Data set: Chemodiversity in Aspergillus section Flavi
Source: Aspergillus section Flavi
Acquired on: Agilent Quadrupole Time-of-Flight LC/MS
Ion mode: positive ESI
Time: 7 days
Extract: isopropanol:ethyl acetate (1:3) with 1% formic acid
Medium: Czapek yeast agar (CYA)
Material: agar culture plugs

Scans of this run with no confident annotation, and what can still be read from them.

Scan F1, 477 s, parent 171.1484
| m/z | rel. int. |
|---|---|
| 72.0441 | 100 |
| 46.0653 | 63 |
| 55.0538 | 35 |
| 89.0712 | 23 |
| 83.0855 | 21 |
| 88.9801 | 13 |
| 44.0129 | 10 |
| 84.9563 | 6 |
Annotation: Likely 3-Cyclohexyl-1,1-dimethylurea, CN(C)C(=O)NC1CCCCC1 (C9H18N2O, [M+H]+).
Chance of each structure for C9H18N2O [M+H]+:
  73% 3-Cyclohexyl-1,1-dimethylurea, CN(C)C(=O)NC1CCCCC1
  27% something else
Peak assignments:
  44.0129 = CH2NO+
  46.0653 = C2H8N+
  55.0538 = C4H7+
  72.0441 = C3H6NO+ (C6H13N lost)
  83.0855 = C6H11+ (piece *C1CCCCC1)
  89.0712 = C3H9N2O+ (C6H10 lost)

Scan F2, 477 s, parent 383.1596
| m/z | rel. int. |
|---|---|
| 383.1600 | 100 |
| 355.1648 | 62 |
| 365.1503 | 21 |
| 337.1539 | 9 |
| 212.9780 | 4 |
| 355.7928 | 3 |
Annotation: Likely formula C21H22N2O5 ([M+H]+, ion C21H23N2O5+). This scan alone may not settle the call.
Chance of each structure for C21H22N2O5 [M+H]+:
  29% 3-hydroxysperadine A, CC(O)=C1C(=O)C2C3C(Cc4cccc5c4C3(O)C(=O)N5C)C(C)(C)N2C1=O
  71% something else
Peak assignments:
  337.1539 = C20H21N2O3+ (CH2O2 lost)
  355.1648 = C20H23N2O4+ (CO lost)
  383.1600 = C21H23N2O5+ precursor

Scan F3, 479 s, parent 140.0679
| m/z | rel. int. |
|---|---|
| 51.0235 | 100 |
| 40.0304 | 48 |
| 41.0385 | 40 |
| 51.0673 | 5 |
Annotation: Likely formula C5H11NO2 ([M+Na]+, ion C5H11NNaO2+). This scan alone may not settle the call.
Peak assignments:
  41.0385 = C3H5+ (C2H6NNaO2 lost)
  51.0235 = C4H3+ (CH8NNaO2 lost)

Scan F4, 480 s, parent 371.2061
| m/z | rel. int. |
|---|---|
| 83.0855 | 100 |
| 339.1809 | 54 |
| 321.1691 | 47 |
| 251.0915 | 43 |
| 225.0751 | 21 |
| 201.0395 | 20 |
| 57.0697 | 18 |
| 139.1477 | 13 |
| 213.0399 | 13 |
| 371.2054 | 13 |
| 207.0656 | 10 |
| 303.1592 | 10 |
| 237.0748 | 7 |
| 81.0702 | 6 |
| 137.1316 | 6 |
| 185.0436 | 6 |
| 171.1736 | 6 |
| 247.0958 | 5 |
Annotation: Mass differences fit CH4O to 339.1809. Fragments with one fitting formula: 139.1477 C10H19+, 137.1316 C10H17+, 83.0855 C6H11+, 81.0702 C6H9+, 57.0697 C4H9+. Formula: undetermined. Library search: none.

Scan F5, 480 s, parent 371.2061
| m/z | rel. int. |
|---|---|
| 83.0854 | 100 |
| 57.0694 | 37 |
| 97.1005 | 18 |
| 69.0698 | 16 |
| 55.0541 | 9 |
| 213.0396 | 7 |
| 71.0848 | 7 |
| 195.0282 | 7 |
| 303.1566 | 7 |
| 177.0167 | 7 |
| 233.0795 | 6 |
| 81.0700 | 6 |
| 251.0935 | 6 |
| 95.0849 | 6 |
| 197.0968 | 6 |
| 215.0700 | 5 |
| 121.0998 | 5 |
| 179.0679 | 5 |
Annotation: Tentative composition C19H31O7+.
Peak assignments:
  55.0541 = C4H7+
  57.0694 = C4H9+
  69.0698 = C5H9+
  71.0848 = C5H11+
  81.0700 = C6H9+
  83.0854 = C6H11+
  95.0849 = C7H11+
  97.1005 = C7H13+
  195.0282 = C9H7O5+
  213.0396 = C9H9O6+

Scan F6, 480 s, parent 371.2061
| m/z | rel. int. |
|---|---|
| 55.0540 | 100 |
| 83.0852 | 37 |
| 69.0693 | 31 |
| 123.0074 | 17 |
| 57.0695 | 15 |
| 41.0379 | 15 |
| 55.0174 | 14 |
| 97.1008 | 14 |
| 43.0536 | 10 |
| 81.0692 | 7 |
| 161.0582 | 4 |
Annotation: Tentative composition C19H31O7+.
Peak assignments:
  41.0379 = C3H5+
  43.0536 = C3H7+
  55.0174 = C3H3O+
  55.0540 = C4H7+
  57.0695 = C4H9+
  69.0693 = C5H9+
  81.0692 = C6H9+
  83.0852 = C6H11+
  97.1008 = C7H13+

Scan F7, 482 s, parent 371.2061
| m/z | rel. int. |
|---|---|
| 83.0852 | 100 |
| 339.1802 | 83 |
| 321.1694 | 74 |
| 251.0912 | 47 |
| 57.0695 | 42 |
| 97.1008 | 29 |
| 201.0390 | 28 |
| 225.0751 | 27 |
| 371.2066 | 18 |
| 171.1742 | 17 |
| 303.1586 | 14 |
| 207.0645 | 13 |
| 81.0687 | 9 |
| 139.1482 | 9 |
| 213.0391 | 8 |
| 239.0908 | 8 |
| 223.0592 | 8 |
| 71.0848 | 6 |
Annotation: Mass differences fit CH4O to 339.1802. Candidate ion formulas, none certain: C19H31O7+ (score 0.69, explains 77%). If C19H31O7+: assigned ions: 339.1802 C18H27O6+, 321.1694 C18H25O5+, 303.1586 C18H23O4+, 239.0908 C12H15O5+, 225.0751 C11H13O5+, 213.0391 C9H9O6+, 201.0390 C8H9O6+, 171.1742 C11H23O+, 139.1482 C10H19+, 97.1008 C7H13+, 83.0852 C6H11+, 81.0687 C6H9+, 71.0848 C5H11+, 57.0695 C4H9+. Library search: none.

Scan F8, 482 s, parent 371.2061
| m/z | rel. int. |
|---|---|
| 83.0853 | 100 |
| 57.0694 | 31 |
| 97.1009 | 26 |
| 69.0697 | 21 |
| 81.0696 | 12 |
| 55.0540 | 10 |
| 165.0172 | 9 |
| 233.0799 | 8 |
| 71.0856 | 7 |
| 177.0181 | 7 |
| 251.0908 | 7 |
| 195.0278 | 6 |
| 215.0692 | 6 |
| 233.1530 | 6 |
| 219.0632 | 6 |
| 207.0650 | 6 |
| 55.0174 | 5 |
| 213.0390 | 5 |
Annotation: Tentative composition C19H31O7+.
Peak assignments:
  55.0174 = C3H3O+
  55.0540 = C4H7+
  57.0694 = C4H9+
  69.0697 = C5H9+
  71.0856 = C5H11+
  81.0696 = C6H9+
  83.0853 = C6H11+
  97.1009 = C7H13+
  165.0172 = C8H5O4+
  177.0181 = C9H5O4+
  195.0278 = C9H7O5+
  213.0390 = C9H9O6+
  233.1530 = C15H21O2+

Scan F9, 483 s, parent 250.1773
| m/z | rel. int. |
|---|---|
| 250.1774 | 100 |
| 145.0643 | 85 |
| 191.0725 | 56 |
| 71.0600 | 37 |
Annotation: Composition C13H25NNaO2+; not identified further. Another ion of the same compound would help confirm this. Much of the strong signal is not assigned to this ion.

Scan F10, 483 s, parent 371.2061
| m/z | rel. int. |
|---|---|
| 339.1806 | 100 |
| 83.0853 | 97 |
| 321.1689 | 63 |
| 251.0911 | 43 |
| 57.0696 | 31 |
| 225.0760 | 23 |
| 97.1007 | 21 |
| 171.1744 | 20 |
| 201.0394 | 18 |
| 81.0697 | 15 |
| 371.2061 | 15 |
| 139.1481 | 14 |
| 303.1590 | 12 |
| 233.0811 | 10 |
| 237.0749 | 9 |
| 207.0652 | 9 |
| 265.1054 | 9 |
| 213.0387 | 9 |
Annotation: Mass differences fit CH4O to 339.1806. Candidate ion formulas, none certain: C19H31O7+ (score 0.72, explains 80%). If C19H31O7+: fragment formulas: 339.1806 C18H27O6+, 321.1689 C18H25O5+, 303.1590 C18H23O4+, 225.0760 C11H13O5+, 213.0387 C9H9O6+, 201.0394 C8H9O6+, 171.1744 C11H23O+, 139.1481 C10H19+, 97.1007 C7H13+, 83.0853 C6H11+, 81.0697 C6H9+, 57.0696 C4H9+. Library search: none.

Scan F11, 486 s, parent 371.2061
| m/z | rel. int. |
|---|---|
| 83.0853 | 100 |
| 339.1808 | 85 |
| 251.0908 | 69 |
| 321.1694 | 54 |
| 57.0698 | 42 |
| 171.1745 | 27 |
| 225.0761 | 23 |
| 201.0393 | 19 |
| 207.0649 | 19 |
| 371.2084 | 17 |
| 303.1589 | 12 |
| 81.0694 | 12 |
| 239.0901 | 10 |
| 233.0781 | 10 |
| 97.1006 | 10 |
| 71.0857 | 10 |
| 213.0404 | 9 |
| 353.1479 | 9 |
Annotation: Mass differences fit CH4O to 339.1808. Fragments with one fitting formula: 171.1745 C11H23O+, 97.1006 C7H13+, 83.0853 C6H11+, 81.0694 C6H9+, 71.0857 C5H11+, 57.0698 C4H9+. Formula: undetermined. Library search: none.

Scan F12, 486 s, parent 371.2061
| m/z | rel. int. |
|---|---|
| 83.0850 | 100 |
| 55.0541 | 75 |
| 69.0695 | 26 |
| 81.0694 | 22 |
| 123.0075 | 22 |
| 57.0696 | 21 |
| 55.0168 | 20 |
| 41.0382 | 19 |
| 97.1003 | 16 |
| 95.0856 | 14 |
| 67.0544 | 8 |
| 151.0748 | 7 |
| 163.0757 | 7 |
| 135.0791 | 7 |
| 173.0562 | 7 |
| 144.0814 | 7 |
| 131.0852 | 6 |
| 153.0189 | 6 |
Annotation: Tentative composition C19H31O7+.
Peak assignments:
  41.0382 = C3H5+
  55.0168 = C3H3O+
  55.0541 = C4H7+
  57.0696 = C4H9+
  67.0544 = C5H7+
  69.0695 = C5H9+
  81.0694 = C6H9+
  83.0850 = C6H11+
  95.0856 = C7H11+
  97.1003 = C7H13+
  131.0852 = C10H11+
  135.0791 = C9H11O+
  151.0748 = C9H11O2+
  163.0757 = C10H11O2+

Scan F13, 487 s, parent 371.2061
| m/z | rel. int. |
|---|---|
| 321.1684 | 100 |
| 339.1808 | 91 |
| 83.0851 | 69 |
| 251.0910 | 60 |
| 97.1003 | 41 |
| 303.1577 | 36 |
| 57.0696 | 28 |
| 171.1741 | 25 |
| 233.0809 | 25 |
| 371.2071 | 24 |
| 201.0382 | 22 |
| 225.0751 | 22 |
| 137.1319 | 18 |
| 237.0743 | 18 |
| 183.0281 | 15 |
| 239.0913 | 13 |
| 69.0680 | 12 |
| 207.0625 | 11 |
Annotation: Mass differences fit CH4O to 339.1808. Fragments with one fitting formula: 171.1741 C11H23O+, 137.1319 C10H17+, 97.1003 C7H13+, 83.0851 C6H11+, 57.0696 C4H9+. Formula: undetermined. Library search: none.

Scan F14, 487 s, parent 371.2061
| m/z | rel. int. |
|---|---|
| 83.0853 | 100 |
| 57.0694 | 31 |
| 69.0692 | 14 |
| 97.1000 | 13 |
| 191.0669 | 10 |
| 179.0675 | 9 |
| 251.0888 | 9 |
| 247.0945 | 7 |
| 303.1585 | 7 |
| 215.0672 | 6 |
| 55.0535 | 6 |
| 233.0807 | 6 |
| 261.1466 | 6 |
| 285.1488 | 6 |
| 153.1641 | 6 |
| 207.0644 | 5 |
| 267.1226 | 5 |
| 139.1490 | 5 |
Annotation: Fragments with one fitting formula: 83.0853 C6H11+, 69.0692 C5H9+, 57.0694 C4H9+, 55.0535 C4H7+. Formula: undetermined. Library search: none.

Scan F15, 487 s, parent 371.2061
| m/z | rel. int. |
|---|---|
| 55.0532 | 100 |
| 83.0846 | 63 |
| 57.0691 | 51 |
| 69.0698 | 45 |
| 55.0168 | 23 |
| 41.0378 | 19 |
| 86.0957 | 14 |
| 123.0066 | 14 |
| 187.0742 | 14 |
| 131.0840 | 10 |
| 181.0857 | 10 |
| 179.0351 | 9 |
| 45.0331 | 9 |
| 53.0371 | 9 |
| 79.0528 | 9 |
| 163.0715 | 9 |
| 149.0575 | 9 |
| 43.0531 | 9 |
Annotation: Fragments with one fitting formula: 86.0957 C5H12N+, 69.0698 C5H9+, 57.0691 C4H9+, 45.0331 C2H5O+, 41.0378 C3H5+. Formula: undetermined. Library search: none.

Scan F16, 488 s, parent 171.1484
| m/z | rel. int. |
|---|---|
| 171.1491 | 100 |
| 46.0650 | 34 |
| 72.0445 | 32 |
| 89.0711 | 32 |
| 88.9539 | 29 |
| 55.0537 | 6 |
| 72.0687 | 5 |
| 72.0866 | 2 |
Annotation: Likely 3-Cyclohexyl-1,1-dimethylurea, CN(C)C(=O)NC1CCCCC1 (C9H18N2O, [M+H]+). Likely class: Organic carbonic acids and derivatives.
Chance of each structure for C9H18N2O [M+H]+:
  71% 3-Cyclohexyl-1,1-dimethylurea, CN(C)C(=O)NC1CCCCC1
  29% something else
Peak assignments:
  46.0650 = C2H8N+
  55.0537 = C4H7+
  72.0445 = C3H6NO+ (C6H13N lost)
  89.0711 = C3H9N2O+ (C6H10 lost)
  171.1491 = C9H19N2O+ precursor

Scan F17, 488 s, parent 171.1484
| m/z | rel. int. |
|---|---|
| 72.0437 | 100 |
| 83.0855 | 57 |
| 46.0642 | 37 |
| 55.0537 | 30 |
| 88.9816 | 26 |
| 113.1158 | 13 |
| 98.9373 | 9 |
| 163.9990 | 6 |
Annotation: Likely 3-Cyclohexyl-1,1-dimethylurea, CN(C)C(=O)NC1CCCCC1 (C9H18N2O, [M+H]+).
Chance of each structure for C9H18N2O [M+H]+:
  70% 3-Cyclohexyl-1,1-dimethylurea, CN(C)C(=O)NC1CCCCC1
  30% something else
Peak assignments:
  46.0642 = C2H8N+
  55.0537 = C4H7+
  72.0437 = C3H6NO+ (C6H13N lost)
  83.0855 = C6H11+ (piece *C1CCCCC1)

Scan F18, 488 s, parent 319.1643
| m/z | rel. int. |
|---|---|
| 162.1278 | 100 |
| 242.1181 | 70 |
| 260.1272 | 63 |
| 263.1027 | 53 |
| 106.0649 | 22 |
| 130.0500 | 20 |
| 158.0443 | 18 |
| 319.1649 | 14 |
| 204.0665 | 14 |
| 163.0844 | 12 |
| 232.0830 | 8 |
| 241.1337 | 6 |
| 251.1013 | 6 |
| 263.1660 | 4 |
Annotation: Tentative composition C17H23N2O4+.
Peak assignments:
  106.0649 = C7H8N+
  130.0500 = C5H8NO3+
  158.0443 = C6H8NO4+
  162.1278 = C11H16N+
  241.1337 = C15H17N2O+ (C2H6O3 lost)
  251.1013 = C12H15N2O4+ (C5H8 lost)
  260.1272 = C15H18NO3+ (C2H5NO lost)
  263.1027 = C13H15N2O4+ (C4H8 lost)
  319.1649 = C17H23N2O4+ precursor

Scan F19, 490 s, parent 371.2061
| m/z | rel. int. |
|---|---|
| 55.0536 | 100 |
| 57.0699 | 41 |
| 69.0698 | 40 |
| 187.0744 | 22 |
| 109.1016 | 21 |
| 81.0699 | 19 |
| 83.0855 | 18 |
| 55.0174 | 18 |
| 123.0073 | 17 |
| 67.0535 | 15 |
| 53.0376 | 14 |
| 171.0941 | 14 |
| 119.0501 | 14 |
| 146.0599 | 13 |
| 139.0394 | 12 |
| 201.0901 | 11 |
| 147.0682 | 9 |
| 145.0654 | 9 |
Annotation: Tentative composition C19H31O7+.
Peak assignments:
  53.0376 = C4H5+
  55.0174 = C3H3O+
  55.0536 = C4H7+
  57.0699 = C4H9+
  67.0535 = C5H7+
  69.0698 = C5H9+
  81.0699 = C6H9+
  83.0855 = C6H11+
  109.1016 = C8H13+
  139.0394 = C7H7O3+
  145.0654 = C10H9O+
  187.0744 = C12H11O2+
  201.0901 = C13H13O2+

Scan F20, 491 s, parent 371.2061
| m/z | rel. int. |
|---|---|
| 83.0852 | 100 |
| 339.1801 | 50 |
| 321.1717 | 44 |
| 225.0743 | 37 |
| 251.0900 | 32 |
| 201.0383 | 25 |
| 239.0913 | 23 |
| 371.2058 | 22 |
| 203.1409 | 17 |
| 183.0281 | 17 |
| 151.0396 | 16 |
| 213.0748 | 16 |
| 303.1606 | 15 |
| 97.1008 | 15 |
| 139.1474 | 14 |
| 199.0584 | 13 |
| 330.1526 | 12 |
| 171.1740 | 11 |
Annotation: Mass differences fit CH4O to 339.1801. Fragments with one fitting formula: 171.1740 C11H23O+, 139.1474 C10H19+, 97.1008 C7H13+, 83.0852 C6H11+. Formula: undetermined. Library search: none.

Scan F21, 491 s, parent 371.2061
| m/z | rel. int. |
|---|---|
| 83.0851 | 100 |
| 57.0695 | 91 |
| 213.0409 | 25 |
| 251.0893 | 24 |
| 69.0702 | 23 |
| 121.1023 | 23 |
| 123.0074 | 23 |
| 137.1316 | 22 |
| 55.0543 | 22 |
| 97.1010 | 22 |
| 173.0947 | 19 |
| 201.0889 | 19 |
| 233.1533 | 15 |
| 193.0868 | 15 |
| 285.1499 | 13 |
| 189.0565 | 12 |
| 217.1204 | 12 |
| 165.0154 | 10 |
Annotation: Fragments with one fitting formula: 137.1316 C10H17+, 97.1010 C7H13+, 83.0851 C6H11+, 69.0702 C5H9+, 57.0695 C4H9+, 55.0543 C4H7+. Formula: undetermined. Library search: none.

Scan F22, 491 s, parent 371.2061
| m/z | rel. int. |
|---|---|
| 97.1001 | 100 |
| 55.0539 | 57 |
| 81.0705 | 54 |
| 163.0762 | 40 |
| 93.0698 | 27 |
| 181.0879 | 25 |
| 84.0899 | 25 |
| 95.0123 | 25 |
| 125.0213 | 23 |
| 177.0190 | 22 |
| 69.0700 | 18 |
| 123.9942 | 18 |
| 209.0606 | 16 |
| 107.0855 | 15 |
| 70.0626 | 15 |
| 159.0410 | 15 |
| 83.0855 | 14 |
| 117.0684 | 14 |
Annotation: Tentative composition C19H31O7+.
Peak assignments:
  55.0539 = C4H7+
  69.0700 = C5H9+
  81.0705 = C6H9+
  83.0855 = C6H11+
  93.0698 = C7H9+
  95.0123 = C5H3O2+
  97.1001 = C7H13+
  107.0855 = C8H11+

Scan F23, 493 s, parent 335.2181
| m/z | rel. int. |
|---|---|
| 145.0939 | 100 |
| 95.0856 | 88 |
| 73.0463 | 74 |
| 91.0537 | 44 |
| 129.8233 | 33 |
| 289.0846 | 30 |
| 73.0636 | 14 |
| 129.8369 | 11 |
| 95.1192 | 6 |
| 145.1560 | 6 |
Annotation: Tentative composition C18H32NaO4+. This scan alone may not settle the call. Much of the strong signal is not assigned to this ion.

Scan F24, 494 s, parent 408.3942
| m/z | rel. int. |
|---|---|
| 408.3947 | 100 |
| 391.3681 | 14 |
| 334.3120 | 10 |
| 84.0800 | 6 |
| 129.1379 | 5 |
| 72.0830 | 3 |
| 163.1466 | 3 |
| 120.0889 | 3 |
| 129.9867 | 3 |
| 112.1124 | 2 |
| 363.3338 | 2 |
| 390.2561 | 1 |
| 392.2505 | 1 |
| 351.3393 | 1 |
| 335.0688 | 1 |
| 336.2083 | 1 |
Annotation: Likely the lipid FA 18:2 amide of spermidine (C25H49N3O, [M+H]+).
Peak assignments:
  84.0800 = C5H10N+
  112.1124 = C7H14N+
  129.1379 = C7H17N2+
  391.3681 = C25H47N2O+ (NH3 lost)
  408.3947 = C25H50N3O+ precursor

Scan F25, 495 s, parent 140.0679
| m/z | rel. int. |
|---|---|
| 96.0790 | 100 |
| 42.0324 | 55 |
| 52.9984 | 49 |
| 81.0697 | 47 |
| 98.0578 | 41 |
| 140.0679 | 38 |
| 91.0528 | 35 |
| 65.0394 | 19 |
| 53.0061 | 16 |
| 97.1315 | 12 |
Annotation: Tentative composition C5H11NNaO2+. This scan alone may not settle the call.
